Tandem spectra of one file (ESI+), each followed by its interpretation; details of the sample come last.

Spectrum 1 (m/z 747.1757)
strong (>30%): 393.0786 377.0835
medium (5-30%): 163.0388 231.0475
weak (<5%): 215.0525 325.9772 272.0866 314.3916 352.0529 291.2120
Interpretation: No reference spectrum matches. Candidate ion formulas, none certain: C32H36NaO19+ (score 0.40, explains 92%). RT 210 s.

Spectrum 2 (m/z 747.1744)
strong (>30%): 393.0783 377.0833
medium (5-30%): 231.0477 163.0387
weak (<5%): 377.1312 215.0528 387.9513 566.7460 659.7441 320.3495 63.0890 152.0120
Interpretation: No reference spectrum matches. Candidate ion formulas, none certain: C32H36NaO19+ (score 0.74, explains 80%). The first would be C32H36O19 as [M+Na]+. Under C32H36NaO19+: assigned ions: 393.0783 C16H18NaO10+, 377.0833 C16H18NaO9+, 231.0477 C7H12NaO7+, 163.0387 C9H7O3+. RT 212 s.

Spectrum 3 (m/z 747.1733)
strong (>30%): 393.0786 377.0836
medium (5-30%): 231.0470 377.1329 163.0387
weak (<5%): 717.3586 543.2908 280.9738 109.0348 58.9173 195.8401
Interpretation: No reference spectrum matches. Candidate ion formulas, none certain: C29H35N2O21+ (score 0.18, explains 78%). RT 213 s.

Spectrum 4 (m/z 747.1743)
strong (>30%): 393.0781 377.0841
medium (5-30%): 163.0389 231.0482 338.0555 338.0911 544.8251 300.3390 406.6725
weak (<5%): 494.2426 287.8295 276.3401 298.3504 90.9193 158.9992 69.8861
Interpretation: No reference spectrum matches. Candidate ion formulas, none certain: C32H36NaO19+ (score 0.68, explains 63%). The first would be C32H36O19 as [M+Na]+. Under C32H36NaO19+: fragment formulas: 377.0841 C16H18NaO9+, 231.0482 C7H12NaO7+, 163.0389 C9H7O3+. RT 217 s.

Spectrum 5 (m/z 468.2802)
strong (>30%): 235.1690 [C15H23O2+] 217.1586 [C15H21O+] 127.1118 [C8H15O+] 253.1794 [C15H25O3+] 191.1426 [C13H19O+] 199.1478 [C15H19+]
medium (5-30%): 271.1895 [C15H27O4+] 189.1637 [C14H21+] 161.0961 [C11H13O+] 121.1015 [C9H13+] 173.1327 [C13H17+] 71.0497 [C4H7O+] 147.1167 [C11H15+] 289.2008 [C15H29O5+] 119.0858 [C9H11+] 324.1276 [C12H22NO9+] 109.1015 [C8H13+] 167.0701 [C9H11O3+] 163.0396 [C9H7O3+] 427.1927 149.0962 [C10H13O+] 135.0797 [C9H11O+]
Interpretation: Likely Atractyloside B, CC(C)(OC1OC(CO)C(O)C(O)C1O)C1CCC(O)(CO)C2CC(O)C(C)(O)C2C1 or a close isomer (C21H38O10, [M+NH4]+). RT 217 s.
Candidates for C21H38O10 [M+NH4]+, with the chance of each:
  Atractyloside B, CC(C)(OC1OC(CO)C(O)C(O)C1O)C1CCC(O)(CO)C2CC(O)C(C)(O)C2C1 16%
  something else 84%

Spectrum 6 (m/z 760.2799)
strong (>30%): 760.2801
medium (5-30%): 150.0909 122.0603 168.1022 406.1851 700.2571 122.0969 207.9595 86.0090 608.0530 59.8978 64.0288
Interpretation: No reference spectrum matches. No formula scored well. Losses from the precursor: C2H4O2 to 700.2571. Small ions: 122.0969 C8H12N+, 122.0603 C7H8NO+. RT 224 s.

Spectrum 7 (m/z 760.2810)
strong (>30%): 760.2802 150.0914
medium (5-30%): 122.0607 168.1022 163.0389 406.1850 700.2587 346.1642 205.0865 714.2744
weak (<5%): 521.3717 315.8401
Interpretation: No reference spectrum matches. No formula scored well. Losses from the precursor: CH2O2 to 714.2744, C2H4O2 to 700.2587. Small ions: 150.0914 C9H12NO+, 122.0607 C7H8NO+. RT 229 s.

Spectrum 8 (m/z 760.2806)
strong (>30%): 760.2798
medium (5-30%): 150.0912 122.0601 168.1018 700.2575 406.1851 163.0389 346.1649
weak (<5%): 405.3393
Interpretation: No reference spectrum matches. No formula scored well. Losses from the precursor: C2H4O2 to 700.2575. Small ions: 122.0601 C7H8NO+. RT 230 s.

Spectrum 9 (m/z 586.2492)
strong (>30%): 209.0805 [C11H13O4+] 163.0750 [C10H11O2+]
medium (5-30%): 131.0489 [C9H7O+] 424.1951 161.0596 [C10H9O2+] 586.2505 [C27H40NO13+ (precursor)] 205.0856 [C12H13O3+] 167.0702 [C9H11O3+] 177.0545 [C10H9O3+] 181.0854 [C10H13O3+] 191.0701 [C11H11O3+] 235.0963 [C13H15O4+] 187.0756 [C12H11O2+] 364.1729 395.0773 179.0695 [C10H11O3+] 163.0386 [C9H7O3+] 149.0596 [C9H9O2+]
weak (<5%): 151.0752 [C9H11O2+] 227.1269 [C12H19O4+] 341.1364 121.0647
Interpretation: Tentatively COc1cc(C=CCO)ccc1OC(CO)C(OC1OC(CO)C(O)C(O)C1O)c1cc(OC)c(O)c(OC)c1 or a related isomer (C27H36O13, [M+NH4]+). RT 232 s.
Candidates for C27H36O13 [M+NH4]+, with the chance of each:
  COc1cc(C=CCO)ccc1OC(CO)C(OC1OC(CO)C(O)C(O)C1O)c1cc(OC)c(O)c(OC)c1 15%
  COc1cc(C=CCO)ccc1OC(CO)C(O)c1cc(OC)c(OC2OC(CO)C(O)C(O)C2O)c(OC)c1 7%
  Guaiacylglycerol beta-sinapyl ether 7-O-glucoside, COc1cc(C(OC2OC(CO)C(O)C(O)C2O)C(CO)Oc2c(OC)cc(C=CCO)cc2OC)ccc1O 4%
  Citrusin B, COc1cc(C(O)C(CO)Oc2c(OC)cc(C=CCO)cc2OC)ccc1OC1OC(CO)C(O)C(O)C1O 3%
  something else 71%

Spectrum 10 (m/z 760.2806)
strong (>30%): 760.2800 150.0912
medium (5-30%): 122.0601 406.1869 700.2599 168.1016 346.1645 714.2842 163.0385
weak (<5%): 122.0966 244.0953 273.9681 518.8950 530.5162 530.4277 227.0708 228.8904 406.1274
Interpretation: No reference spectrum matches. No formula scored well. Losses from the precursor: C2H4O2 to 700.2599. Small ions: 122.0966 C8H12N+, 122.0601 C7H8NO+. RT 233 s.

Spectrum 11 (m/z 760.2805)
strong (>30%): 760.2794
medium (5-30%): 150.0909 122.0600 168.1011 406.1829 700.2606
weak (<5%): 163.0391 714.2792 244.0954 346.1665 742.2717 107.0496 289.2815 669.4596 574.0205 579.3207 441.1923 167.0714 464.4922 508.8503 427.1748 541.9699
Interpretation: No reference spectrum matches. No formula scored well. Losses from the precursor: H2O to 742.2717, C2H4O2 to 700.2606. Small ions: 107.0496 C7H7O+. RT 234 s.

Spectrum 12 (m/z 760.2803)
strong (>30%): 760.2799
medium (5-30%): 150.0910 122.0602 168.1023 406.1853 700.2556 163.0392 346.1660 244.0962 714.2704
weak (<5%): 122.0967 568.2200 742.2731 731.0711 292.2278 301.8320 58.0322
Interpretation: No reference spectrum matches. No formula scored well. Losses from the precursor: H2O to 742.2731. Small ions: 122.0967 C8H12N+, 122.0602 C7H8NO+. RT 235 s.

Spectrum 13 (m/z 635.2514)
strong (>30%): 635.2510 [C26H44NaO16+ (precursor)] 473.1989 [C20H34NaO11+]
medium (5-30%): 411.1973 [C19H32NaO8+] 338.0997 [C16H18O8+•]
weak (<5%): 240.1165 135.8805 461.8808 443.7882 208.8534 620.2241 266.2631
Interpretation: Ion C26H44NaO16+, likely [M+Na]+ of C26H44O16; structure open. A better scan would help confirm this. RT 236 s.
Candidates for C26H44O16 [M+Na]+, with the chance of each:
  CC(CC=CCC(C)C(CC(=O)O)OC1OC(CO)C(O)C(O)C1O)C(CC(=O)O)OC1OC(CO)C(O)C(O)C1O 17%
  something else 83%

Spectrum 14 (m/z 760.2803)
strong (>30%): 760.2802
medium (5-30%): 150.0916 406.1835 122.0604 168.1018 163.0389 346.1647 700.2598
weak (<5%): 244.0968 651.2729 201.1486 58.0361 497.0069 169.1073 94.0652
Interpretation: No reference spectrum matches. No formula scored well. Losses from the precursor: C2H4O2 to 700.2598. Small ions: 150.0916 C9H12NO+, 122.0604 C7H8NO+, 94.0652 C6H8N+. RT 236 s.

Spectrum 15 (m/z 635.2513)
strong (>30%): 635.2510 [C26H44NaO16+ (precursor)]
medium (5-30%): 473.1990 [C20H34NaO11+] 411.1978 [C19H32NaO8+]
weak (<5%): 244.8951
Interpretation: Ion C26H44NaO16+, likely [M+Na]+ of C26H44O16; structure open. A better scan would help confirm this. RT 237 s.
Candidates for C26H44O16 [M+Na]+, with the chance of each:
  CC(CC=CCC(C)C(CC(=O)O)OC1OC(CO)C(O)C(O)C1O)C(CC(=O)O)OC1OC(CO)C(O)C(O)C1O 17%
  something else 83%

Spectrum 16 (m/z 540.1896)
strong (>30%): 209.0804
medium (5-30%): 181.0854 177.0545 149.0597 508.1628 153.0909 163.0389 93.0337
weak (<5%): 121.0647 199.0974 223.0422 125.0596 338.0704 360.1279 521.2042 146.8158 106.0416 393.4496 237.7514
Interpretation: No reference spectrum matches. Candidate ion formulas, none certain: C19H35NNaO15+ (score 0.32, explains 88%); C25H34NO10S+ (score 0.14, explains 88%). Small ions: 93.0337 C6H5O+. RT 237 s.

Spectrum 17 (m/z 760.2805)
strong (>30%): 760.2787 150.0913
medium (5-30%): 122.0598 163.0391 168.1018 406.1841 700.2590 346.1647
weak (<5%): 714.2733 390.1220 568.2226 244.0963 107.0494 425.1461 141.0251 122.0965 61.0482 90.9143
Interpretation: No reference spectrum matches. No formula scored well. Losses from the precursor: CH2O2 to 714.2733, C2H4O2 to 700.2590. Small ions: 122.0965 C8H12N+, 107.0494 C7H7O+. RT 238 s.

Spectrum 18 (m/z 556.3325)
strong (>30%): 179.1791 [C13H23+] 197.1897 [C13H25O+] 145.0494 [C6H9O4+] 85.0289 [C4H5O2+] 123.1169 [C9H15+] 163.0597 [C6H11O5+] 127.0389 [C6H7O3+] 109.1014 [C8H13+]
medium (5-30%): 137.1325 [C10H17+] 95.0859 [C7H11+] 97.0288 [C5H5O2+] 97.1015 [C7H13+] 359.2424 [C19H35O6+] 83.0859 [C6H11+] 138.0915 163.0385 [C9H7O3+] 81.0705 [C6H9+] 115.1118 [C7H15O+] 109.0286 [C6H5O2+]
weak (<5%): 377.2513 69.0343 168.1019
Interpretation: Tentatively CC(CCC1C(C)CC(OC2OC(CO)C(O)C(O)C2O)CC1(C)C)OC1OC(CO)C(O)C(O)C1O or a related isomer (C25H46O12, [M+NH4]+). RT 238 s.

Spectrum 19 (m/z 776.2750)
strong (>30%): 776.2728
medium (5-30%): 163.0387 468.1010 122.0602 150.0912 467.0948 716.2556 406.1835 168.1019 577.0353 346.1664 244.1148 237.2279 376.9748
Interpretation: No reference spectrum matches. No formula scored well. Losses from the precursor: C2H4O2 to 716.2556. Small ions: 122.0602 C7H8NO+. RT 238 s.

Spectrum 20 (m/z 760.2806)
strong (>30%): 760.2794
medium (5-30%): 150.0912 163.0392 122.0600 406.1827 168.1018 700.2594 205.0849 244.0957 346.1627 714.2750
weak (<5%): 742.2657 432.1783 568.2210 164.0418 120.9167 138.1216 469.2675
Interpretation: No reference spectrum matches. No formula scored well. Losses from the precursor: CH2O2 to 714.2750, C2H4O2 to 700.2594. RT 239 s.

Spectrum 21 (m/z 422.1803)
strong (>30%): 422.1804 [C21H28NO8+ (precursor)]
medium (5-30%): 122.0600 [C7H8NO+] 362.1598 [C19H24NO6+] 150.0911 [C9H12NO+] 168.1018 [C9H14NO2+]
weak (<5%): 225.1481 [C13H21O3+] 107.0494 [C7H7O+] 122.0966 [C8H12N+] 149.0960 [C10H13O+] 167.0702 [C9H11O3+] 243.1586 [C13H23O4+] 207.1375 [C13H19O2+] 334.1292 [C17H20NO6+] 213.0755 [C10H13O5+] 394.1486 [C19H24NO8+] 140.0704 [C7H10NO2+] 94.0655 169.9299 249.1124 97.0287 159.8549 116.0710
Interpretation: Ion C21H28NO8+, likely [M+H]+ of C21H27NO8; structure open. RT 240 s.

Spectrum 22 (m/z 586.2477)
strong (>30%): 424.1957 [C21H30NO8+] 586.2478 [C27H40NO13+ (precursor)]
medium (5-30%): 364.1744 [C19H26NO6+] 227.1273 [C12H19O4+] 168.1017 [C9H14NO2+] 169.0856 [C9H13O3+]
weak (<5%): 209.0811 186.1117 150.0912
Interpretation: Best ion formula, uncertain: C27H40NO13+. A better scan would help confirm this. RT 240 s.

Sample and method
Sample origin: Senecio
MS platform: Orbitrap Fusion
Run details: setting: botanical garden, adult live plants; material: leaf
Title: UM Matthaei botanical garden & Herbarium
